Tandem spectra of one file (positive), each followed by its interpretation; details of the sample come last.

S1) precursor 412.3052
peak 412.307 I=999 <C23H42NO5+ precursor>; peak 119.086 I=269 <C9H11+>; peak 191.181 I=87; peak 135.081 I=41 <C9H11O+>; peak 410.285 I=39; peak 109.102 I=31 <C8H13+>; peak 121.100 I=29; peak 209.192 I=24; peak 410.202 I=24; peak 85.028 I=21 <C4H5O2+>; peak 120.089 I=18; peak 251.200 I=17 <C16H27O2+>; peak 107.083 I=14
Result: Tentative composition C23H42NO5+. This scan alone may not settle the call. (p = 0.79). RT = 382 s

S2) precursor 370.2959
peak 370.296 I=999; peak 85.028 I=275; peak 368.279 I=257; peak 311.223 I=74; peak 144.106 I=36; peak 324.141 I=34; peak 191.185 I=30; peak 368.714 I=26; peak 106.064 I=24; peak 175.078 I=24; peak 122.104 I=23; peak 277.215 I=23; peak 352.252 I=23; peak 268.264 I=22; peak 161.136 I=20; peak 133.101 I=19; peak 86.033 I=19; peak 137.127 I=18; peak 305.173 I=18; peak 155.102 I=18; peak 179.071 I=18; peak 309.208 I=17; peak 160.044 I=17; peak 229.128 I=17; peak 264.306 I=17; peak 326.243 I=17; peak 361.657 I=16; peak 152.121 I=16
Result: The ion is C21H40NO4+. RT = 387 s

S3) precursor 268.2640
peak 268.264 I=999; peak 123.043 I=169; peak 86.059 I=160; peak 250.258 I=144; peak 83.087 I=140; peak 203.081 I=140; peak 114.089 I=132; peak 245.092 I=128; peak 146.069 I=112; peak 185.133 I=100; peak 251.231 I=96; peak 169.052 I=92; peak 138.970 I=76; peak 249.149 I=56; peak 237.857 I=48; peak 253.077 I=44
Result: Tentative composition C17H34NO+. This scan alone may not settle the call. RT = 389 s

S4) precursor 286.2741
peak 268.263 I=999 <C17H34NO+ loss of H2O>; peak 269.269 I=237; peak 238.256 I=161; peak 286.273 I=104 <C17H36NO2+ precursor>; peak 251.264 I=53; peak 250.257 I=53; peak 205.202 I=46
Result: Ion C17H36NO2+, likely [M+H]+ of C17H35NO2; structure open. This scan alone may not settle the call. (p = 0.77). RT = 388 s

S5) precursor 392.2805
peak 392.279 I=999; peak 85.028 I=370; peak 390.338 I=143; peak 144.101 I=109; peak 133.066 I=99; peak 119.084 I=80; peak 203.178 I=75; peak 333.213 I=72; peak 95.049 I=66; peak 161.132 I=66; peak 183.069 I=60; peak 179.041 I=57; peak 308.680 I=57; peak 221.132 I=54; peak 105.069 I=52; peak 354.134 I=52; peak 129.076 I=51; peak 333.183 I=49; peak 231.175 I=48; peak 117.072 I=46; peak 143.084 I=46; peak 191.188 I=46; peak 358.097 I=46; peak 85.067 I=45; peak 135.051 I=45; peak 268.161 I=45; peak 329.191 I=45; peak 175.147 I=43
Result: Tentative composition C23H38NO4+. RT = 389 s

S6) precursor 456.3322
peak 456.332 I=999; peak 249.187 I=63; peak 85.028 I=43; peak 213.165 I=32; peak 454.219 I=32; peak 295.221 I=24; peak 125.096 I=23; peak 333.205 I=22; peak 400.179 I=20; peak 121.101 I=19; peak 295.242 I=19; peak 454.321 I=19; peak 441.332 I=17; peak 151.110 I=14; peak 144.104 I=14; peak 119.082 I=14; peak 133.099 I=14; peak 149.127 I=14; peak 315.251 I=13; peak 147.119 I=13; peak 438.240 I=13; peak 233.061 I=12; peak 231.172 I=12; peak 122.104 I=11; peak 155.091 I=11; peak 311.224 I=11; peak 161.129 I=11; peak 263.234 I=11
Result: By mass alone: 125.096 C8H13O+, 121.101 C9H13+, 119.082 C4H11N2O2+, 85.028 C4H5O2+. RT = 386 s

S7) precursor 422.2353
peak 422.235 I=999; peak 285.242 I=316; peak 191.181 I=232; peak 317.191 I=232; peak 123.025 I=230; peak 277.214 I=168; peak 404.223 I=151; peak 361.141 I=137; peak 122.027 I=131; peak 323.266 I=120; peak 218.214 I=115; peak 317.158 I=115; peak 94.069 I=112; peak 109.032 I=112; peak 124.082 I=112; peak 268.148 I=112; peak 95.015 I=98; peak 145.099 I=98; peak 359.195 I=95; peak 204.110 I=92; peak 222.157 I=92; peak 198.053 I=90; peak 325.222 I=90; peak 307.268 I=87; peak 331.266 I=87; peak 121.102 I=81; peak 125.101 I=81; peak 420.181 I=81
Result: Neutral losses: H2O to 404.223. By mass alone: 121.102 C9H13+. RT = 389 s

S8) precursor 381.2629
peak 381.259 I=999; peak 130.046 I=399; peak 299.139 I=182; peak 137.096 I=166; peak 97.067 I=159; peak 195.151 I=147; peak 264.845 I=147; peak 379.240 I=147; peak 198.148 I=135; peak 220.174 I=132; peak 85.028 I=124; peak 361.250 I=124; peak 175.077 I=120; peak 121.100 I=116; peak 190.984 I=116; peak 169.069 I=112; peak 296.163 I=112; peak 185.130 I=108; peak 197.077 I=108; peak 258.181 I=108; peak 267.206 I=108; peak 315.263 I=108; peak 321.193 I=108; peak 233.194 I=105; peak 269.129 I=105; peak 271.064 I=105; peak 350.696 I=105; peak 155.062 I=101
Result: By mass alone: 137.096 C9H13O+, 85.028 C4H5O2+. RT = 379 s

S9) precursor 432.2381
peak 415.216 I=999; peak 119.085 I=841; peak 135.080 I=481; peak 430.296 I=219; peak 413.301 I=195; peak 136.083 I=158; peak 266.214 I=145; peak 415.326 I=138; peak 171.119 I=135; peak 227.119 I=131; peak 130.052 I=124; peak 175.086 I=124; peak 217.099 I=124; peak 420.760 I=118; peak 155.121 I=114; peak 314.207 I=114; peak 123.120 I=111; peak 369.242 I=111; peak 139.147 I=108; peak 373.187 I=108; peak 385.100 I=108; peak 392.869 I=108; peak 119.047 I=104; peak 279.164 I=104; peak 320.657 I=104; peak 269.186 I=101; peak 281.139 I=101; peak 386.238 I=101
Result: Tentative composition C24H34NO6+. RT = 386 s

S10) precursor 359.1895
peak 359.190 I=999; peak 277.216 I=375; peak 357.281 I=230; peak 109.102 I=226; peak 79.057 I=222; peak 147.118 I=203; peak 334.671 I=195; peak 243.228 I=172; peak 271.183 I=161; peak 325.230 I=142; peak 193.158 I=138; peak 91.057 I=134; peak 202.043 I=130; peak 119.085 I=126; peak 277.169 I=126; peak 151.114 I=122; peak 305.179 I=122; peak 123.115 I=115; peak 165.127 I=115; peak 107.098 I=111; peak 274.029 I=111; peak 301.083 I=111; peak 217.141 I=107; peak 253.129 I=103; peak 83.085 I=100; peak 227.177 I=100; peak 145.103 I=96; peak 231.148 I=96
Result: By mass alone: 119.085 C9H11+, 109.102 C8H13+, 83.085 C6H11+. RT = 380 s

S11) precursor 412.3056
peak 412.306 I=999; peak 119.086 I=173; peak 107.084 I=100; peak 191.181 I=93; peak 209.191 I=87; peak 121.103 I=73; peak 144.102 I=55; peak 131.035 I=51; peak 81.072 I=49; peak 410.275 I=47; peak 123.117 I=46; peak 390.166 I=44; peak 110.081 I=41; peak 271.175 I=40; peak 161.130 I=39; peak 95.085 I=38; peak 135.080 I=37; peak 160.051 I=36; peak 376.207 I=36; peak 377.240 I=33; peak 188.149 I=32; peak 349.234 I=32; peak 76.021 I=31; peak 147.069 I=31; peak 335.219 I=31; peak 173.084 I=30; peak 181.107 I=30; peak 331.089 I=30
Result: Tentative composition C23H42NO5+. RT = 381 s

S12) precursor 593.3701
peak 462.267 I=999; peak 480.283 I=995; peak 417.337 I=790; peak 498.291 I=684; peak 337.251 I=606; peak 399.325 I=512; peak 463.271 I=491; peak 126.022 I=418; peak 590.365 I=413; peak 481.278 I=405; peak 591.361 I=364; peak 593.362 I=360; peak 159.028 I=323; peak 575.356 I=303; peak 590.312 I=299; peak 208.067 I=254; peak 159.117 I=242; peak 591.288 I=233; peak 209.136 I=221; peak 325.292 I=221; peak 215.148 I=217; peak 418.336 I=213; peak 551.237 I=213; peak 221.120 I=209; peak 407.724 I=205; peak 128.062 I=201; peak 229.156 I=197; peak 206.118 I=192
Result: Neutral losses: C6H8O6 to 417.337. By mass alone: 159.117 C12H15+. RT = 382 s

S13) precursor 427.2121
peak 285.242 I=999 <C17H33O3+>; peak 286.246 I=235; peak 347.257 I=145 <C20H36NaO3+ loss of SO3>; peak 427.215 I=140 <C20H36NaO6S+ precursor>; peak 229.218 I=77 <C14H29O2+>; peak 329.242 I=56; peak 85.100 I=43; peak 254.244 I=41; peak 211.210 I=41
Result: Tentative composition C20H36NaO6S+. This scan alone may not settle the call. (p = 0.69). RT = 384 s

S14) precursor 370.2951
peak 370.296 I=999 <C21H40NO4+ precursor>; peak 85.028 I=195 <C4H5O2+>; peak 368.275 I=52; peak 311.221 I=40 <C18H31O4+ loss of C3H9N>; peak 268.263 I=25 <C17H34NO+>; peak 144.104 I=25; peak 86.032 I=18; peak 209.193 I=15; peak 157.052 I=13; peak 135.119 I=11; peak 312.230 I=10; peak 368.186 I=8; peak 111.081 I=8 <C7H11O+>
Result: Tentatively the lipid CAR 14:1 (C21H40NO4, [M]+). (p = 0.56). RT = 389 s

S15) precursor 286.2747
peak 268.263 I=999 <C17H34NO+ loss of H2O>; peak 269.268 I=317; peak 238.251 I=136; peak 239.255 I=74; peak 250.254 I=57; peak 251.258 I=55; peak 270.266 I=46
Result: Ion C17H36NO2+, likely [M+H]+ of C17H35NO2; structure open. This scan alone may not settle the call. (p = 0.78). RT = 389 s

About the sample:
Organism or sample type: Mus musculus
Instrument: maXis
Preparation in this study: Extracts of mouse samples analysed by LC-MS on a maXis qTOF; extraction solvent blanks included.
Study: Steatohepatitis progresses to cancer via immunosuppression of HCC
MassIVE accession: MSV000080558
